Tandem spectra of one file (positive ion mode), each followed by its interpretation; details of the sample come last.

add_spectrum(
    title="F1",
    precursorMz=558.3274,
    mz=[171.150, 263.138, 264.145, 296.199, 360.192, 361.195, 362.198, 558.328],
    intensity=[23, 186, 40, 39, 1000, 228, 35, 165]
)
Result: [M+H]+ of C29H43N5O6; probably CC(C)C(N)C(=O)NC(C(=O)N1CCCC1C(=O)N1CCCC1C(=O)NC(Cc1ccccc1)C(=O)O)C(C)C or a near isomer. Class: Polypeptides. tR 184 s.
Possible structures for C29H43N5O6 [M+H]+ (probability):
CC(C)C(N)C(=O)NC(C(=O)N1CCCC1C(=O)N1CCCC1C(=O)NC(Cc1ccccc1)C(=O)O)C(C)C, p=77%
none of these, p=23%
Annotated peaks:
263.138 = C14H19N2O3+
360.192 = C19H26N3O4+ (C10H18N2O2 lost)
558.328 = C29H44N5O6+ (precursor)

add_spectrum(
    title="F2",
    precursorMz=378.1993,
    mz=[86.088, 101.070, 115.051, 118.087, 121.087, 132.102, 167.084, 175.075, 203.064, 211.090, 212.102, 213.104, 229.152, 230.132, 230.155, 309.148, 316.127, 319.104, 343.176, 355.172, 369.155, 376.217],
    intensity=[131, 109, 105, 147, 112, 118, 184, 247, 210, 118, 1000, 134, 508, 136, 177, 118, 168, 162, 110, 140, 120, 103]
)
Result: By mass alone: 118.087 C5H12NO2+, 101.070 C4H9N2O+. No confident formula. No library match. tR 172 s.

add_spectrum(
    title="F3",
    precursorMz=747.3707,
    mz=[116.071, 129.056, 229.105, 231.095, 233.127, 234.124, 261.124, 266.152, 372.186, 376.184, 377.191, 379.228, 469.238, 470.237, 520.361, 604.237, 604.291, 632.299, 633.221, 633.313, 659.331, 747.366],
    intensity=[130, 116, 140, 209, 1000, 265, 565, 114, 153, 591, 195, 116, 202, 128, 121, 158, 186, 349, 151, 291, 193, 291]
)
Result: Ion C39H51N6O9+, likely [M+H]+ of C39H50N6O9; structure open. Class: Polypeptides. This scan alone may not settle the call. tR 224 s.
Possible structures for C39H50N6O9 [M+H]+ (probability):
CC(C)CC(NC(=O)C(Cc1ccccc1)NC(=O)C1CCC(=O)N1)C(=O)N1CCCC1C(=O)NC(Cc1ccc(O)cc1)C(=O)N1CCCC1C(=O)O (in silico), p=14%
none of these, p=86%
Annotated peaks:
116.071 = C5H10NO2+
233.127 = C13H17N2O2+
234.124 = C12H16N3O2+
266.152 = C18H20NO+
633.221 = C31H33N6O9+ (C8H18 lost)
747.366 = C39H51N6O9+ (precursor)

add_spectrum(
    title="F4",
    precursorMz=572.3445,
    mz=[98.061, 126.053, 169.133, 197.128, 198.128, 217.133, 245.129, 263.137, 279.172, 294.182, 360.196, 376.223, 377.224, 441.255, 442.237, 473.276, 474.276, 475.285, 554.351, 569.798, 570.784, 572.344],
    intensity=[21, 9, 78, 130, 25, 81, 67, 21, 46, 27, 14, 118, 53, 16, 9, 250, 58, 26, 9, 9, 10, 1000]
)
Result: [M+H]+ of C30H45N5O6; a weak lead is CC(C)CC(NC(=O)C(Cc1ccccc1)NC(=O)C1CCCN1C(=O)C1CCCN1C(=O)C(N)C(C)C)C(=O)O or something close to it. Class: Polypeptides. tR 201 s.
Possible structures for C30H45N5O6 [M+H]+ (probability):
CC(C)CC(NC(=O)C(Cc1ccccc1)NC(=O)C1CCCN1C(=O)C1CCCN1C(=O)C(N)C(C)C)C(=O)O, p=54%
CCC(C)C(NC(=O)C(Cc1ccccc1)NC(=O)C1CCCN1C(=O)C1CCCN1C(=O)C(N)C(C)C)C(=O)O (in silico), p=5%
none of these, p=41%
Annotated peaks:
98.061 = C5H8NO+
169.133 = C9H17N2O+
197.128 = C10H17N2O2+
198.128 = C14H16N+
217.133 = C13H17N2O+
441.255 = C29H33N2O2+ (CH13N3O4 lost)
473.276 = C25H37N4O5+ (C5H9NO lost)
475.285 = C25H39N4O5+ (C5H7NO lost)
572.344 = C30H46N5O6+ (precursor)

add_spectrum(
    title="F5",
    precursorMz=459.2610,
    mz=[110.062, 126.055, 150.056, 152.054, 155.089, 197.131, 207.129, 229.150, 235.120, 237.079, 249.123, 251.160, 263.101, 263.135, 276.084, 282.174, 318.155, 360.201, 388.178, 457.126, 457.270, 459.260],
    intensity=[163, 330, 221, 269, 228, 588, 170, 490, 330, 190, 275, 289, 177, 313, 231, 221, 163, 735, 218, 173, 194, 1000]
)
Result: Ion C24H35N4O5+, likely [M+H]+ of C24H34N4O5; structure open. Class: Polypeptides. This scan alone may not settle the call. tR 169 s.
Possible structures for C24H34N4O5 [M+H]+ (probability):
CC(C)C(N)C(=O)N1CCCC1C(=O)N1CCCC1C(=O)NC(Cc1ccccc1)C(=O)O (in silico), p=19%
none of these, p=81%
Annotated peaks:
126.055 = C6H8NO2+
152.054 = C4H10NO5+
197.131 = C15H17+
237.079 = C13H9N4O+
249.123 = C13H17N2O3+
251.160 = C10H23N2O5+
263.101 = C13H15N2O4+ (C11H20N2O lost)
276.084 = C14H14NO5+ (C10H21N3 lost)
459.260 = C24H35N4O5+ (precursor)

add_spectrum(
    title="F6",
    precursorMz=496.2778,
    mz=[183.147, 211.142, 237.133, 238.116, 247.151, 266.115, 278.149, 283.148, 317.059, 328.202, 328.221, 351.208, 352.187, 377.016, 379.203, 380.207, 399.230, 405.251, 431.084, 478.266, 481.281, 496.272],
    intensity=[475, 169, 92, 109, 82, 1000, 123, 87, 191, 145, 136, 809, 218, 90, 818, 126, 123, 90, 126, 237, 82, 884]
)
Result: Mass differences fit H2O to 478.266. Candidate ion formulas, none certain: C28H38N3O5+ (score 0.21, explains 85%). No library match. tR 170 s.

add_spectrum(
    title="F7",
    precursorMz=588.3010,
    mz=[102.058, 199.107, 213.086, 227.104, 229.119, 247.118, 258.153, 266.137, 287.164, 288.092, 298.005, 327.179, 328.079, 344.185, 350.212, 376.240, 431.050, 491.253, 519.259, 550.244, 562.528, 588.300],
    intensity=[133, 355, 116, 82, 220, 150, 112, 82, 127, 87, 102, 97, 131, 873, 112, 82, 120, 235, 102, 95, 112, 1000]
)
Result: Ion C29H42N5O8+, likely [M+H]+ of C29H41N5O8; structure open. This scan alone may not settle the call. tR 176 s.
Annotated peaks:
199.107 = C9H15N2O3+
213.086 = C9H13N2O4+
258.153 = C10H20N5O3+
287.164 = C18H23O3+
288.092 = C9H14N5O6+
344.185 = C20H26NO4+
491.253 = C24H35N4O7+ (C5H7NO lost)
588.300 = C29H42N5O8+ (precursor)

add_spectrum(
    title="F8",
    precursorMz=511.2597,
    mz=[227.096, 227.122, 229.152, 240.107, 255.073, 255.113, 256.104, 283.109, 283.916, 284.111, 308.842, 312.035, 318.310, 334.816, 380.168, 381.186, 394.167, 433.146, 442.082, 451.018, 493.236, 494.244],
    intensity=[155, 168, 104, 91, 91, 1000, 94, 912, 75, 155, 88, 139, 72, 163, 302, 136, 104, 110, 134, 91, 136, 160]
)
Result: Ion C27H35N4O6+, likely [M+H]+ of C27H34N4O6; structure open. This scan alone may not settle the call. tR 233 s.
Annotated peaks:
227.096 = C5H15N4O6+
227.122 = C7H19N2O6+
229.152 = C11H21N2O3+
255.113 = C15H15N2O2+
283.109 = C16H15N2O3+

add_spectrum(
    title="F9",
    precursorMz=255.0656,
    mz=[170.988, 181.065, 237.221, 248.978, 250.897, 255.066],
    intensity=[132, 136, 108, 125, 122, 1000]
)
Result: Tentative composition C15H11O4+. tR 207 s.

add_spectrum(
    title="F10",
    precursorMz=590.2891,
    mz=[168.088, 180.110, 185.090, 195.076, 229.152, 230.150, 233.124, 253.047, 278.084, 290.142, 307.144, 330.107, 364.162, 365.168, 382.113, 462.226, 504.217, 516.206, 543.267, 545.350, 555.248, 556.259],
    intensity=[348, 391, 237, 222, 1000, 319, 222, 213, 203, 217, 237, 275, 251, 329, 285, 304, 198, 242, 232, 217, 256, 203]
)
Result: Mass differences fit H2O + NH3 to 555.248. No confident formula. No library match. tR 200 s.

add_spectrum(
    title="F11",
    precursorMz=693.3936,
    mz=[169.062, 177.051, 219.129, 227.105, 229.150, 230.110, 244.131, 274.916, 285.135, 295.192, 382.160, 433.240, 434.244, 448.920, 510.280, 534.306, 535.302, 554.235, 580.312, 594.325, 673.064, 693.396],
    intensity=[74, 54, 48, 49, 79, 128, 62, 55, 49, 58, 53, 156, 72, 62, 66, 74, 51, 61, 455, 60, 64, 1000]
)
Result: Ion C35H54N6NaO7+, likely [M+Na]+ of C35H54N6O7; structure open. Class: Polypeptides. Another ion of the same compound would help confirm this. tR 213 s.

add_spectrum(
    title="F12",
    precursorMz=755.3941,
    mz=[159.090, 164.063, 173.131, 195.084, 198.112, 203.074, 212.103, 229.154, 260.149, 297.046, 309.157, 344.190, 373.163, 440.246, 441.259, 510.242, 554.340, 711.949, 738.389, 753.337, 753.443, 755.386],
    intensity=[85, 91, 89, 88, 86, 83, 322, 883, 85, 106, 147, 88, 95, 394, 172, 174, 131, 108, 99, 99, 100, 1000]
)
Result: Ion C33H55N8O12+, likely [M+H]+ of C33H54N8O12; structure open. This scan alone may not settle the call. tR 171 s.
Annotated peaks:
159.090 = C10H11N2+
173.131 = C13H17+
198.112 = C10H16NO3+
212.103 = C9H14N3O3+
229.154 = C11H21N2O3+
755.386 = C33H55N8O12+ (precursor)

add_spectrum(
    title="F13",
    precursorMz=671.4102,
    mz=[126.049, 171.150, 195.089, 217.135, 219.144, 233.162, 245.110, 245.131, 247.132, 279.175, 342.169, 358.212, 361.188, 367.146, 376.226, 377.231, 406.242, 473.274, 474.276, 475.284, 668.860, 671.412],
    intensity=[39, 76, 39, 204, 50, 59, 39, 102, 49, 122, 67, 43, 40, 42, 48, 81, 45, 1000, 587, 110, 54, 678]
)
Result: [M+H]+ of C35H54N6O7; a weak lead is CC(C)CC(NC(=O)C(Cc1ccccc1)NC(=O)C1CCCN1C(=O)C1CCCN1C(=O)C(NC(=O)C(N)C(C)C)C(C)C)C(=O)O or something close to it. Class: Polypeptides. tR 220 s.
Possible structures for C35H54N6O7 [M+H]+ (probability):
CC(C)CC(NC(=O)C(Cc1ccccc1)NC(=O)C1CCCN1C(=O)C1CCCN1C(=O)C(NC(=O)C(N)C(C)C)C(C)C)C(=O)O, p=53%
CCC(C)C(NC(=O)C(Cc1ccccc1)NC(=O)C1CCCN1C(=O)C1CCCN1C(=O)C(NC(=O)C(N)C(C)C)C(C)C)C(=O)O (in silico), p=5%
none of these, p=42%
Annotated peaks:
171.150 = C9H19N2O+
217.135 = C13H17N2O+
219.144 = C8H19N4O3+
245.131 = C19H17+
376.226 = C25H30NO2+
406.242 = C20H32N5O4+
671.412 = C35H55N6O7+ (precursor)

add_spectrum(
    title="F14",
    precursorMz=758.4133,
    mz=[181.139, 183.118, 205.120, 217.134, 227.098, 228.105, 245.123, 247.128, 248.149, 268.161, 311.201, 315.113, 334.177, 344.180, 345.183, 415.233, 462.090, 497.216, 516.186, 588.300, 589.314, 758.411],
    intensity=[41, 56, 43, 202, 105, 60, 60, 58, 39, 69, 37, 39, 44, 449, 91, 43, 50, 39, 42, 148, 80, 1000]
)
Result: Ion C37H56N7O10+, likely [M+H]+ of C37H55N7O10; structure open. This scan alone may not settle the call. tR 191 s.
Possible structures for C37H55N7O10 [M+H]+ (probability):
CC(NC(=O)C(N)C(C)C)C(=O)N1CCCC1C(=O)NC(Cc1ccccc1)C(=O)N1CCCC1C(=O)NC(CCC(=O)O)C(=O)NC(C(=O)O)C(C)C (in silico), p=16%
none of these, p=84%
Annotated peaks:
217.134 = C13H17N2O+
227.098 = C5H15N4O6+
245.123 = C9H17N4O4+
268.161 = C8H22N5O5+
462.090 = C18H16N5O10+
758.411 = C37H56N7O10+ (precursor)

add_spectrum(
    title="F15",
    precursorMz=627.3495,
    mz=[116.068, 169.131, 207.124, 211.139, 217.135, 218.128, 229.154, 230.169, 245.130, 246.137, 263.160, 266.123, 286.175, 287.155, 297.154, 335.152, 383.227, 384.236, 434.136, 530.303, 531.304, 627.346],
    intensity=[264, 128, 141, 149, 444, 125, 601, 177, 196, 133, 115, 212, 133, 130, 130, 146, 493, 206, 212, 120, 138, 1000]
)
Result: Ion C32H47N6O7+, likely [M+H]+ of C32H46N6O7; structure open. tR 187 s.
Possible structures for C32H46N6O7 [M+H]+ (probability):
Isoleucine, L-prolyl-phenylalanyl-prolylglycyl-prolyl-, CCC(C)C(NC(=O)C1CCCN1C(=O)CNC(=O)C1CCCN1C(=O)C(Cc1ccccc1)NC(=O)C1CCCN1)C(=O)O, p=38%
none of these, p=62%
Annotated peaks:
211.139 = C6H19N4O4+
217.135 = C13H17N2O+
218.128 = C12H16N3O+
229.154 = C11H21N2O3+
286.175 = C13H24N3O4+
627.346 = C32H47N6O7+ (precursor)

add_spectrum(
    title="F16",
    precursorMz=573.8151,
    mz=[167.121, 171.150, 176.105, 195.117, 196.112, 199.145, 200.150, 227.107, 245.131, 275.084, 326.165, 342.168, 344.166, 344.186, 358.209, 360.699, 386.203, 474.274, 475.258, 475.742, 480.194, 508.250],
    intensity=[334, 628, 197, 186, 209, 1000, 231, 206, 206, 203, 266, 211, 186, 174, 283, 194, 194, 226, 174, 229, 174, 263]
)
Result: By mass alone: 171.150 C9H19N2O+. No confident formula. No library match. tR 214 s.

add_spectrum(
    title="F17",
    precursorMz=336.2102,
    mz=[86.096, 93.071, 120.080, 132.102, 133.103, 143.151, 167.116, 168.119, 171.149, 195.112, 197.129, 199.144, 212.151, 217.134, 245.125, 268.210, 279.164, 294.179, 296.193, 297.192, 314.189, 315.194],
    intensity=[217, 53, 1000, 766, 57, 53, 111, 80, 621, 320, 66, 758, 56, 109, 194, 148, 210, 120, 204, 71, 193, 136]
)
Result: By mass alone: 93.071 C7H9+, 86.096 C5H12N+. Commonly read as 86.096 (leucine or isoleucine immonium), though other structures fit. No confident formula. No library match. tR 214 s.

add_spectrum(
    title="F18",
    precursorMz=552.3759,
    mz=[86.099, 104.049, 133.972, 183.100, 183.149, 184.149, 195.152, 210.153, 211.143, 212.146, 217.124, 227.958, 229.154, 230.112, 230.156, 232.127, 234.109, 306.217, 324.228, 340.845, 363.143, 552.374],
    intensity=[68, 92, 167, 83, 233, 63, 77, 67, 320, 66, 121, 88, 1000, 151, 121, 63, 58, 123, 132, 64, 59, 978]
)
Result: Ion C28H50N5O6+, likely [M+H]+ of C28H49N5O6; structure open. tR 209 s.
Possible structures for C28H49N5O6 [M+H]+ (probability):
CCC(C)C(N)C(=O)N1CCCC1C(=O)NC(C(=O)N1CCCC1C(=O)NC(C(=O)O)C(C)CC)C(C)CC (in silico), p=20%
none of these, p=80%
Annotated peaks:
104.049 = C7H6N+
133.972 = C2NO6+
183.149 = C10H19N2O+
210.153 = C6H20N5O3+
211.143 = C11H19N2O2+
229.154 = C11H21N2O3+
230.112 = C9H16N3O4+
232.127 = C9H18N3O4+
306.217 = C17H28N3O2+
324.228 = C17H30N3O3+
552.374 = C28H50N5O6+ (precursor)

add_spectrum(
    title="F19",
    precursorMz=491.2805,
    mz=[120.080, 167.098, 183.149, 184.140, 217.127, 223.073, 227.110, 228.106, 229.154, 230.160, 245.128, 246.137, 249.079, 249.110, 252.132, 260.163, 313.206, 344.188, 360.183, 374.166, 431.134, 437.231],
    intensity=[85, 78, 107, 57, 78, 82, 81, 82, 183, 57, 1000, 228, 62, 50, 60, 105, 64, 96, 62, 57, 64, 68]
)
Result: Ion C25H39N4O6+, likely [M+H]+ of C25H38N4O6; structure open. This scan alone may not settle the call. tR 170 s.
Possible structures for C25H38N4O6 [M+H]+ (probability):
tyrosyl-l-valyl-l-prolyl-l-leucine, CC(C)CC(NC(=O)C1CCCN1C(=O)C(NC(=O)C(N)Cc1ccc(O)cc1)C(C)C)C(=O)O, p=23%
CCC(C)C(NC(=O)C1CCCN1C(=O)C(NC(=O)C(N)Cc1ccc(O)cc1)C(C)C)C(=O)O (in silico), p=5%
none of these, p=72%
Annotated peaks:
120.080 = C8H10N+
183.149 = C10H19N2O+
217.127 = C8H17N4O3+
229.154 = C11H21N2O3+
245.128 = C14H17N2O2+
252.132 = C12H18N3O3+
260.163 = C16H22NO2+
313.206 = C11H29N4O6+ (C14H10 lost)
374.166 = C19H24N3O5+ (C6H15NO lost)

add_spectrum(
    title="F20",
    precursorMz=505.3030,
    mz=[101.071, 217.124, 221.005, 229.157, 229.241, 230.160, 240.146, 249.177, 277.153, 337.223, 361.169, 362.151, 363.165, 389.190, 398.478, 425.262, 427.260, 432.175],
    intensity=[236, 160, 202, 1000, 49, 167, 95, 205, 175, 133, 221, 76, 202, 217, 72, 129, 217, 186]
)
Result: [M+H]+ of C26H40N4O6; a weak lead is CCC(C)C(NC(=O)C1CCCN1C(=O)C(NC(=O)C(N)Cc1ccc(O)cc1)C(C)CC)C(=O)O or something close to it. This scan alone may not settle the call. tR 182 s.
Possible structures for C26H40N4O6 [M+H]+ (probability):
CCC(C)C(NC(=O)C1CCCN1C(=O)C(NC(=O)C(N)Cc1ccc(O)cc1)C(C)CC)C(=O)O, p=31%
CCC(C)C(NC(=O)C1CCCN1C(=O)C(CC(C)C)NC(=O)C(N)Cc1ccc(O)cc1)C(=O)O (in silico), p=3%
none of these, p=66%
Annotated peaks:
101.071 = C4H9N2O+
229.157 = C16H21O+
249.177 = C11H25N2O4+
277.153 = C15H21N2O3+
363.165 = C17H23N4O5+ (C9H18O lost)
389.190 = C22H29O6+ (C4H12N4 lost)
425.262 = C22H37N2O6+ (C4H4N2 lost)
427.260 = C25H35N2O4+ (CH6N2O2 lost)

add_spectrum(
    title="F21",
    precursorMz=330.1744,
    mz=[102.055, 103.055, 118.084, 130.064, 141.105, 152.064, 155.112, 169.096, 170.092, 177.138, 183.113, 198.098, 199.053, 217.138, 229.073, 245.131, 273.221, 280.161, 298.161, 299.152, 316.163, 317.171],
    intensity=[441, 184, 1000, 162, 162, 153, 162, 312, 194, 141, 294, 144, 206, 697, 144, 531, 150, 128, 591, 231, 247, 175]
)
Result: By mass alone: 118.084 C5H12NO2+, 102.055 C4H8NO2+. No confident formula. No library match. tR 183 s.

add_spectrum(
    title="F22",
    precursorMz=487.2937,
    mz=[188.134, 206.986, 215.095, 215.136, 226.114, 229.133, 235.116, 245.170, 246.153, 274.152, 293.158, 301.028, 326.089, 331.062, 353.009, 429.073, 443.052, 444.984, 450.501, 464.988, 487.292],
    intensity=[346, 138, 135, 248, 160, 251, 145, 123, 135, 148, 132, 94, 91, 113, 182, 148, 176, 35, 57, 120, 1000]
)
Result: Tentative composition C26H39N4O5+. This scan alone may not settle the call. tR 224 s.

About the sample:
Sample origin: Staphylococcus aureus
Acquired on: maXis
Clinical group: atopic dermatitis
Extract: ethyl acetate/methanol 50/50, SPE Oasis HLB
Material: bacterial isolate extract
Dataset: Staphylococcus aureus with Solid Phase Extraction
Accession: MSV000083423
